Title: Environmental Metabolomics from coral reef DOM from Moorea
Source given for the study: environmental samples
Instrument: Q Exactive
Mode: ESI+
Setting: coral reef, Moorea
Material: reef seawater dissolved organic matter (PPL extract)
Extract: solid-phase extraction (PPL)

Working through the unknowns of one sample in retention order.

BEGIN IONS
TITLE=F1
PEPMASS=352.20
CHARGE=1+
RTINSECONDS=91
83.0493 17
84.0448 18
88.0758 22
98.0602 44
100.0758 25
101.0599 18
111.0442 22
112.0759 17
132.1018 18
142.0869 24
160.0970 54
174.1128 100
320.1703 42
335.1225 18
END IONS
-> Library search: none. Formula: undetermined. Fragments with one fitting formula: 174.1128 C8H16NO3+, 160.0970 C7H14NO3+, 142.0869 C7H12NO2+, 132.1018 C6H14NO2+, 112.0759 C6H10NO+, 111.0442 C6H7O2+, 101.0599 C5H9O2+, 100.0758 C5H10NO+, 98.0602 C5H8NO+, 88.0758 C4H10NO+, 84.0448 C4H6NO+, 83.0493 C5H7O+. Often a marker: 84.0448 (glutamate or glutamine fragment); isomers are possible.

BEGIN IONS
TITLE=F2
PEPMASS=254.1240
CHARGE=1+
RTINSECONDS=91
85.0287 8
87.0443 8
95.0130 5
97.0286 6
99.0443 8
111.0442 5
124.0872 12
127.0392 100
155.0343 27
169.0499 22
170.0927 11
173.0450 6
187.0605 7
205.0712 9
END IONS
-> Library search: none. Formula: undetermined. Fragments with one fitting formula: 170.0927 C7H12N3O2+, 124.0872 C6H10N3+, 87.0443 C4H7O2+.

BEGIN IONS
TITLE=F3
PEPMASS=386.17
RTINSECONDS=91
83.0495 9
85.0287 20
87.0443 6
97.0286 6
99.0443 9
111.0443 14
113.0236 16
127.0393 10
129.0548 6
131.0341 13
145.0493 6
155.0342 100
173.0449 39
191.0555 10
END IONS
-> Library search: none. Formula: undetermined. Fragments with one fitting formula: 173.0449 C7H9O5+, 155.0342 C7H7O4+, 131.0341 C5H7O4+, 129.0548 C6H9O3+, 127.0393 C6H7O3+, 113.0236 C5H5O3+, 111.0443 C6H7O2+, 99.0443 C5H7O2+, 97.0286 C5H5O2+, 87.0443 C4H7O2+, 85.0287 C4H5O2+, 83.0495 C5H7O+.

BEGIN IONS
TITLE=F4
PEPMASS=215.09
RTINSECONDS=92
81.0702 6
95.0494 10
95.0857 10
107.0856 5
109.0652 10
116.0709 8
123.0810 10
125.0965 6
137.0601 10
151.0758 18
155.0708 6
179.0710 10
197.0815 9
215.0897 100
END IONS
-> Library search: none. Formula: undetermined. Fragments with one fitting formula: 155.0708 C8H11O3+, 151.0758 C9H11O2+, 137.0601 C8H9O2+, 125.0965 C8H13O+, 123.0810 C8H11O+, 109.0652 C7H9O+, 107.0856 C8H11+, 95.0857 C7H11+, 95.0494 C6H7O+, 81.0702 C6H9+.

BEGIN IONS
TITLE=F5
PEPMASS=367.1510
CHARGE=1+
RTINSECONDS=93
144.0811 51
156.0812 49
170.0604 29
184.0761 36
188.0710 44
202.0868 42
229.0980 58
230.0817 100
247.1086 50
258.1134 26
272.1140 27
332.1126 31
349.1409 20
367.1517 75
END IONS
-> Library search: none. Formula: undetermined. Fragments with one fitting formula: 156.0812 C11H10N+, 144.0811 C10H10N+.

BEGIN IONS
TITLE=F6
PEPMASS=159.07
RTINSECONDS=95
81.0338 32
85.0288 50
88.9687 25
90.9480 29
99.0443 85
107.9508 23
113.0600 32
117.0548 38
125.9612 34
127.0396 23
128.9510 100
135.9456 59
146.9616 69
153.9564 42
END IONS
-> Reads as inorganic or metal-containing ion. This scan alone may not settle the call. Confidence 0.78.

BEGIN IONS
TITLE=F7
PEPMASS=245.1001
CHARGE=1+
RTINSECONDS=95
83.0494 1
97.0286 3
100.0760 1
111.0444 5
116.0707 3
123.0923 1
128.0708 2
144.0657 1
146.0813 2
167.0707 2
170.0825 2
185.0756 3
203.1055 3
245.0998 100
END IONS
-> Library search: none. Formula: undetermined. Fragments with one fitting formula: 128.0708 C6H10NO2+, 123.0923 C7H11N2+, 116.0707 C5H10NO2+, 100.0760 C5H10NO+, 83.0494 C5H7O+.

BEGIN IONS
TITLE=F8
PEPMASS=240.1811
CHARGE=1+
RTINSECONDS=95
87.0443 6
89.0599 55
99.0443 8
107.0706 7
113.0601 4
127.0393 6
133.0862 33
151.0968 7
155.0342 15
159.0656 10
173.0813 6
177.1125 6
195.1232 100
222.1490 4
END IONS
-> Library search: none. Formula: undetermined. Fragments with one fitting formula: 151.0968 C6H15O4+, 107.0706 C4H11O3+.

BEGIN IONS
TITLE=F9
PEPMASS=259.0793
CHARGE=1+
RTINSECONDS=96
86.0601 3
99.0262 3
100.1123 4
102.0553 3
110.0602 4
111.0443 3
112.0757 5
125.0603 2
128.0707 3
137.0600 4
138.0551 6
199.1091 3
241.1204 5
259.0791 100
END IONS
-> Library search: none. Formula: undetermined. Fragments with one fitting formula: 138.0551 C7H8NO2+, 128.0707 C6H10NO2+, 112.0757 C6H10NO+, 110.0602 C6H8NO+, 102.0553 C4H8NO2+, 86.0601 C4H8NO+.

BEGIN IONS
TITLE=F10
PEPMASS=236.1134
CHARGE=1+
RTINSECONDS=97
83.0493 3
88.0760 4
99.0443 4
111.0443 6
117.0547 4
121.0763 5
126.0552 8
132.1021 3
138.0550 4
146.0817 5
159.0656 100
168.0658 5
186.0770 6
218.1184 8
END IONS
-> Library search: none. Formula: undetermined. Fragments with one fitting formula: 159.0656 C7H11O4+, 121.0763 C7H9N2+.

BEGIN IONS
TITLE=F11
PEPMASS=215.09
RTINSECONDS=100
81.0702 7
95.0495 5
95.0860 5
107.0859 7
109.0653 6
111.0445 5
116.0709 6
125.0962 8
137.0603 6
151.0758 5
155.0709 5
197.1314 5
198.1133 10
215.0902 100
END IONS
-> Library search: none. Formula: undetermined. Fragments with one fitting formula: 151.0758 C9H11O2+, 137.0603 C8H9O2+, 125.0962 C8H13O+, 111.0445 C6H7O2+, 109.0653 C7H9O+, 107.0859 C8H11+, 95.0860 C7H11+, 95.0495 C6H7O+, 81.0702 C6H9+.

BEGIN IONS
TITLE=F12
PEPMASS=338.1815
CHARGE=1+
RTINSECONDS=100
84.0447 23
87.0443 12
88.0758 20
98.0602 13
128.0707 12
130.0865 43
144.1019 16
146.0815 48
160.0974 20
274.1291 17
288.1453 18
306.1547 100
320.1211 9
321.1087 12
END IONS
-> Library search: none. Formula: undetermined. Fragments with one fitting formula: 160.0974 C7H14NO3+, 146.0815 C6H12NO3+, 144.1019 C7H14NO2+, 130.0865 C6H12NO2+, 128.0707 C6H10NO2+, 98.0602 C5H8NO+, 88.0758 C4H10NO+, 87.0443 C4H7O2+, 84.0447 C4H6NO+. Often a marker: 84.0447 (glutamate or glutamine fragment); isomers are possible.

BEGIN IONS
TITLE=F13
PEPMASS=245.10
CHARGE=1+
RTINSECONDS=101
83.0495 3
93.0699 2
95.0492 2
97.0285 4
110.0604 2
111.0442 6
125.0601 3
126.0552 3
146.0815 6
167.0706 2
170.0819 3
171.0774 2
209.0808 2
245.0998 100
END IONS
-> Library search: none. Formula: undetermined. Fragments with one fitting formula: 170.0819 C8H12NO3+, 126.0552 C6H8NO2+, 110.0604 C6H8NO+, 95.0492 C6H7O+, 93.0699 C7H9+, 83.0495 C5H7O+.

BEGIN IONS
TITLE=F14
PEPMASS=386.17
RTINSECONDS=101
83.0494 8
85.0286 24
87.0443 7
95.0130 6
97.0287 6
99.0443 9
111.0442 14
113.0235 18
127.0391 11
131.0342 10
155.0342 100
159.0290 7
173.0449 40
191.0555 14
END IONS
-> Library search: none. Formula: undetermined. Fragments with one fitting formula: 173.0449 C7H9O5+, 159.0290 C6H7O5+, 155.0342 C7H7O4+, 131.0342 C5H7O4+, 127.0391 C6H7O3+, 113.0235 C5H5O3+, 111.0442 C6H7O2+, 99.0443 C5H7O2+, 97.0287 C5H5O2+, 95.0130 C5H3O2+, 87.0443 C4H7O2+, 85.0286 C4H5O2+, 83.0494 C5H7O+.

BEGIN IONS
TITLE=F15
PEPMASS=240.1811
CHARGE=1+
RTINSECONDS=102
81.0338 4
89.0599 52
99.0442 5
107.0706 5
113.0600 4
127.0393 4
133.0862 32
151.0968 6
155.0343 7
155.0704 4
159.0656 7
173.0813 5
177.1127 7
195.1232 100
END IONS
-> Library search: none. Formula: undetermined. Fragments with one fitting formula: 151.0968 C6H15O4+.

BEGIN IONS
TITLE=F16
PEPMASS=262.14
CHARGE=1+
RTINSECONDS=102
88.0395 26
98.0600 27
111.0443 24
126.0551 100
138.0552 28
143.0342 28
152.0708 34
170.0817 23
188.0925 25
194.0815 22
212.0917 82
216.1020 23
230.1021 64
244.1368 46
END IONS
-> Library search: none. Formula: undetermined. Fragments with one fitting formula: 170.0817 C8H12NO3+, 152.0708 C8H10NO2+, 143.0342 C6H7O4+, 138.0552 C7H8NO2+, 126.0551 C6H8NO2+, 111.0443 C6H7O2+, 98.0600 C5H8NO+, 88.0395 C3H6NO2+.

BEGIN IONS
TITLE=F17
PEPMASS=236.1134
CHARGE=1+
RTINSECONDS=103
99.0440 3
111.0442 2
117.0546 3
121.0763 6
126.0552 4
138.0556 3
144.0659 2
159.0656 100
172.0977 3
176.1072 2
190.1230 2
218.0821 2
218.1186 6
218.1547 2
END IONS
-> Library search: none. Formula: undetermined. Fragments with one fitting formula: 159.0656 C7H11O4+, 121.0763 C7H9N2+.

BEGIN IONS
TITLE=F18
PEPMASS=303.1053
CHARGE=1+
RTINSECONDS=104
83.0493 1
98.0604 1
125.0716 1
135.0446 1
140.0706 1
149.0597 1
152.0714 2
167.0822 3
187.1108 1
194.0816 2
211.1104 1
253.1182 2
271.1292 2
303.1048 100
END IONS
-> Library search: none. Formula: undetermined. Fragments with one fitting formula: 167.0822 C8H11N2O2+, 140.0706 C7H10NO2+, 125.0716 C6H9N2O+, 98.0604 C5H8NO+, 83.0493 C5H7O+.

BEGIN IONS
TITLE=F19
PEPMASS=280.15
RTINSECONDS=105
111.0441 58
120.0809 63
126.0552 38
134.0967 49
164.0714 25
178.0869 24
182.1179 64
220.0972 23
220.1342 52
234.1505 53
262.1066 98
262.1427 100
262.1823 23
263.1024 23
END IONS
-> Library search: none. Formula: undetermined. Fragments with one fitting formula: 134.0967 C9H12N+.

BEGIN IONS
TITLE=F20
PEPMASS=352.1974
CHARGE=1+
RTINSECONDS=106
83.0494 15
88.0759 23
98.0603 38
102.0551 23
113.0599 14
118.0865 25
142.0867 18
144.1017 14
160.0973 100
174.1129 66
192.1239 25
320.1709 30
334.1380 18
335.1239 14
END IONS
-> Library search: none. Formula: undetermined. Fragments with one fitting formula: 174.1129 C8H16NO3+, 160.0973 C7H14NO3+, 144.1017 C7H14NO2+, 142.0867 C7H12NO2+, 118.0865 C5H12NO2+, 113.0599 C6H9O2+, 102.0551 C4H8NO2+, 98.0603 C5H8NO+, 88.0759 C4H10NO+, 83.0494 C5H7O+.

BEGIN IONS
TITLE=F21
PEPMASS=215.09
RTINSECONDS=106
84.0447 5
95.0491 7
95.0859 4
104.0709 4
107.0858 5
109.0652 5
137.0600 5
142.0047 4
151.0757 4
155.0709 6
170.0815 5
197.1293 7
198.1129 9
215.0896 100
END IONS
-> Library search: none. Formula: undetermined. Fragments with one fitting formula: 170.0815 C8H12NO3+, 151.0757 C9H11O2+, 137.0600 C8H9O2+, 109.0652 C7H9O+, 107.0858 C8H11+, 104.0709 C4H10NO2+, 95.0859 C7H11+, 95.0491 C6H7O+, 84.0447 C4H6NO+. Often a marker: 84.0447 (glutamate or glutamine fragment); isomers are possible.

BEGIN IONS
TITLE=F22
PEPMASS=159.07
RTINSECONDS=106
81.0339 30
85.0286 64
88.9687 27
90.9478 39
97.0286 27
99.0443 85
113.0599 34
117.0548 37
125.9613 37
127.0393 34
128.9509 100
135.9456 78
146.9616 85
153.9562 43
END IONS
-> Reads as inorganic or metal-containing ion. This scan alone may not settle the call. Confidence 0.78.

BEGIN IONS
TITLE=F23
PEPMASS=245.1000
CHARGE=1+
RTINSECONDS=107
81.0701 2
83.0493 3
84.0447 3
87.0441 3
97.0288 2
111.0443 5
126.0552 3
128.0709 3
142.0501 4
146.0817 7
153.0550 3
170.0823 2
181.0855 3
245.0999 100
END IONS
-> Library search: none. Formula: undetermined. Fragments with one fitting formula: 128.0709 C6H10NO2+, 126.0552 C6H8NO2+, 87.0441 C4H7O2+, 84.0447 C4H6NO+, 83.0493 C5H7O+, 81.0701 C6H9+. Often a marker: 84.0447 (glutamate or glutamine fragment); isomers are possible.

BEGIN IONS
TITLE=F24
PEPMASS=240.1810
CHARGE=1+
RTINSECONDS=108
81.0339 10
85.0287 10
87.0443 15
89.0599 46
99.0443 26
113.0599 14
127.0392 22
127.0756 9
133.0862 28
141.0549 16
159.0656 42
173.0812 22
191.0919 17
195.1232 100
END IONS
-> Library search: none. Formula: undetermined.

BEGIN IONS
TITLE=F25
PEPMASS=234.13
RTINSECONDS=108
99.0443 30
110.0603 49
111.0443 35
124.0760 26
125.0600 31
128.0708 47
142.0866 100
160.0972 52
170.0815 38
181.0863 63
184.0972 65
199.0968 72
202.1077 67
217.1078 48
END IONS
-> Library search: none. Formula: undetermined.

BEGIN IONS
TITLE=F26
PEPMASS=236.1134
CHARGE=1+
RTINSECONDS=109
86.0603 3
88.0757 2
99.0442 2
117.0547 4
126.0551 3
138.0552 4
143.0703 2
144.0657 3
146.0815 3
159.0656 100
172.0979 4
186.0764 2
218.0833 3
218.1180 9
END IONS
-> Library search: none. Formula: undetermined. Fragments with one fitting formula: 159.0656 C7H11O4+.

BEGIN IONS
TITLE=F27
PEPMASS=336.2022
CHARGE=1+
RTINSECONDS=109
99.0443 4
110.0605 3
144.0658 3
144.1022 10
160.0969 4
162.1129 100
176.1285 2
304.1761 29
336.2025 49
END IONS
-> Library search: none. Formula: undetermined. Fragments with one fitting formula: 162.1129 C7H16NO3+, 144.1022 C7H14NO2+.

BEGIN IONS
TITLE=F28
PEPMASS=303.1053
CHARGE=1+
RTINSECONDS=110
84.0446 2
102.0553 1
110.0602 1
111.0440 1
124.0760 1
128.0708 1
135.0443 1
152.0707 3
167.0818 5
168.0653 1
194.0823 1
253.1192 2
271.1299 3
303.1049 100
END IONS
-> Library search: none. Formula: undetermined. Fragments with one fitting formula: 168.0653 C8H10NO3+, 167.0818 C8H11N2O2+, 152.0707 C8H10NO2+, 128.0708 C6H10NO2+, 124.0760 C7H10NO+, 111.0440 C6H7O2+, 110.0602 C6H8NO+, 102.0553 C4H8NO2+, 84.0446 C4H6NO+. Often a marker: 84.0446 (glutamate or glutamine fragment); isomers are possible.

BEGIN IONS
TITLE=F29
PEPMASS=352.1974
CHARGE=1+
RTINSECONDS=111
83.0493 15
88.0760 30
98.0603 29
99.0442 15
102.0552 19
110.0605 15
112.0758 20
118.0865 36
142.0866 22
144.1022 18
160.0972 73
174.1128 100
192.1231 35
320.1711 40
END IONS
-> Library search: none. Formula: undetermined. Fragments with one fitting formula: 174.1128 C8H16NO3+, 160.0972 C7H14NO3+, 144.1022 C7H14NO2+, 142.0866 C7H12NO2+, 118.0865 C5H12NO2+, 112.0758 C6H10NO+, 110.0605 C6H8NO+, 102.0552 C4H8NO2+, 99.0442 C5H7O2+, 98.0603 C5H8NO+, 88.0760 C4H10NO+, 83.0493 C5H7O+.
